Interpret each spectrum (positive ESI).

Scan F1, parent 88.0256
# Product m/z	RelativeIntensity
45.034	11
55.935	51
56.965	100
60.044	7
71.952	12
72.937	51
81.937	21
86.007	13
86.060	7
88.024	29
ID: Likely inorganic or metal-containing ion. A better scan would help confirm this. Confidence 0.52. Eluted at 53 s.

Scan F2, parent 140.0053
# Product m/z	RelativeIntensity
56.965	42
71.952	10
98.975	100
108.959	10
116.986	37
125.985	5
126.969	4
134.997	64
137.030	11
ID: Likely inorganic or metal-containing ion. Confidence 0.80. Eluted at 177 s.

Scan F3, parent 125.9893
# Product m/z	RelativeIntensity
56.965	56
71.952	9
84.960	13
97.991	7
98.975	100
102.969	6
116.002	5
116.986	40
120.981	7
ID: Likely inorganic or metal-containing ion. Confidence 0.80. Eluted at 193 s.

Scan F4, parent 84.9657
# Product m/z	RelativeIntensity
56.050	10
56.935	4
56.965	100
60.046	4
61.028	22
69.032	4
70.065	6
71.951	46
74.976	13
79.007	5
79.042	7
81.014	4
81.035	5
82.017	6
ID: Likely inorganic or metal-containing ion. Confidence 0.80. Eluted at 207 s.

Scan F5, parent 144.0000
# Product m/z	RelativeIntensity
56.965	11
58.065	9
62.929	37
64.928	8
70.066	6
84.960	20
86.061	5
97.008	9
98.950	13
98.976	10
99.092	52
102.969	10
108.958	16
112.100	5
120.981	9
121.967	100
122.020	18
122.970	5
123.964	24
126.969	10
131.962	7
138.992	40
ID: Likely inorganic or metal-containing ion. A better scan would help confirm this. Confidence 0.78. Eluted at 212 s.

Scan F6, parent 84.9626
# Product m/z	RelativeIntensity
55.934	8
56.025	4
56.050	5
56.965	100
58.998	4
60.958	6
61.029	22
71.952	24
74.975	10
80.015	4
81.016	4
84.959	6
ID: Likely inorganic or metal-containing ion. Confidence 0.80. Eluted at 219 s.

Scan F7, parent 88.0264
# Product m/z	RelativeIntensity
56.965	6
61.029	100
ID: Likely inorganic or metal-containing ion. A better scan would help confirm this. Confidence 0.66. Eluted at 232 s.

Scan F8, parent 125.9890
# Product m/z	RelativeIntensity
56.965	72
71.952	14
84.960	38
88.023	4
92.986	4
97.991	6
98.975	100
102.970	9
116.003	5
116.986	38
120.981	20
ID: Likely inorganic or metal-containing ion. Confidence 0.80. Eluted at 234 s.

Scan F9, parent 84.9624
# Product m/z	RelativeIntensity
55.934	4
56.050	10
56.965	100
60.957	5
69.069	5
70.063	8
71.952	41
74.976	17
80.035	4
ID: Likely inorganic or metal-containing ion. Confidence 0.80. Eluted at 243 s.

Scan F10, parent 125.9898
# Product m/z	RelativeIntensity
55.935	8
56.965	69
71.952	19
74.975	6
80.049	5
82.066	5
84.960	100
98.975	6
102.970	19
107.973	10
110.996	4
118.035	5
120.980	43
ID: Likely inorganic or metal-containing ion. Confidence 0.80. Eluted at 292 s.

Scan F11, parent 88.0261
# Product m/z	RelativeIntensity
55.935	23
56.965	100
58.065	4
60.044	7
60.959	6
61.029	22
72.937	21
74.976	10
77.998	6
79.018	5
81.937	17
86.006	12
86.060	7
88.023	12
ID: Likely inorganic or metal-containing ion. A better scan would help confirm this. Confidence 0.60. Eluted at 313 s.

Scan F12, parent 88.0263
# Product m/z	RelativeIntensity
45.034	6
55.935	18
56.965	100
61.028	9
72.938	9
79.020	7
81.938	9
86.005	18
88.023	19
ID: Likely inorganic or metal-containing ion. A better scan would help confirm this. Confidence 0.54. Eluted at 341 s.

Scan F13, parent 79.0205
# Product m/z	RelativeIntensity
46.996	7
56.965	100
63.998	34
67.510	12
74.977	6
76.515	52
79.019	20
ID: Ion formula probably C2H7OS+. A better scan would help confirm this. Much of the strong signal is not assigned to this ion. Eluted at 343 s.

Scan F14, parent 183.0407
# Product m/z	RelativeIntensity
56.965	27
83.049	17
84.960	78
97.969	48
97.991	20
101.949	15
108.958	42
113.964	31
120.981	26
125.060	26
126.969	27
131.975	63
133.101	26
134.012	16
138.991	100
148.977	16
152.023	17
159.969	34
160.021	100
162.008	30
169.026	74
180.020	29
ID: Probably not a sample metabolite as such: calcium adduct ion, CaC4H12N2O2Na+. A better scan would help confirm this. Confidence 0.84. Eluted at 353 s.

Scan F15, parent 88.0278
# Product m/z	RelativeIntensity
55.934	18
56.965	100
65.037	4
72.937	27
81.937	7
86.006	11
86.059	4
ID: Likely inorganic or metal-containing ion. A better scan would help confirm this. Confidence 0.65. Eluted at 367 s.

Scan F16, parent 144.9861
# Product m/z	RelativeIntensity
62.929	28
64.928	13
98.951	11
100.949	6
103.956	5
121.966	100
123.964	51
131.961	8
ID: Likely inorganic or metal-containing ion. Confidence 0.80. Eluted at 765 s.

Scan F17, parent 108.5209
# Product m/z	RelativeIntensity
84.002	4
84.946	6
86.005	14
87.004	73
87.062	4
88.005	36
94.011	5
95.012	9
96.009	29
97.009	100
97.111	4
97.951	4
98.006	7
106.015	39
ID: Likely inorganic or metal-containing ion. A better scan would help confirm this. Confidence 0.78. Eluted at 870 s.

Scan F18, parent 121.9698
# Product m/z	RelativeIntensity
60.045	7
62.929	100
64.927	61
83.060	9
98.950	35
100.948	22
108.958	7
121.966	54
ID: Likely inorganic or metal-containing ion. Confidence 0.80. Eluted at 903 s.

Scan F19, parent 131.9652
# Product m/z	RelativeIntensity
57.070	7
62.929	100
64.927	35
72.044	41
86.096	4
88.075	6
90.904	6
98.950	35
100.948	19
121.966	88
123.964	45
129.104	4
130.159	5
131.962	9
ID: Likely inorganic or metal-containing ion. Confidence 0.80. Eluted at 905 s.

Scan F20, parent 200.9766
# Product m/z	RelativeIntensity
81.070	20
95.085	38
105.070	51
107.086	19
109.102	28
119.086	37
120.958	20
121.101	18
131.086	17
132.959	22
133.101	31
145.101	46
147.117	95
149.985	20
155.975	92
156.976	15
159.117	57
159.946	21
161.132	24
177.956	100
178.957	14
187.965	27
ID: Likely inorganic or metal-containing ion. A better scan would help confirm this. Confidence 0.78. Eluted at 910 s.

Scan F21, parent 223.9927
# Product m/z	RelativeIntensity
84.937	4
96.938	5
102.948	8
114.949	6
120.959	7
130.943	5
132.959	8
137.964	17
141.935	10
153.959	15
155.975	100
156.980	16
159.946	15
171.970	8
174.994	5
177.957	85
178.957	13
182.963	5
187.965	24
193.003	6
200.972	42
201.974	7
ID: Likely inorganic or metal-containing ion. Confidence 0.80. Eluted at 911 s.

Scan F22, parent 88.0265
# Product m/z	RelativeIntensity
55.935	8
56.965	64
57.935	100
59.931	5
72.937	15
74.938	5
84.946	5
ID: Likely inorganic or metal-containing ion. Confidence 0.80. Eluted at 927 s.

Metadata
Sample origin: Psiadia dentata
Material: leaves
Method: MS/MS collision energy 20 eV, positive mode
Title: LC-MS/MS analysis of Psiadia dentata from Reunion Island
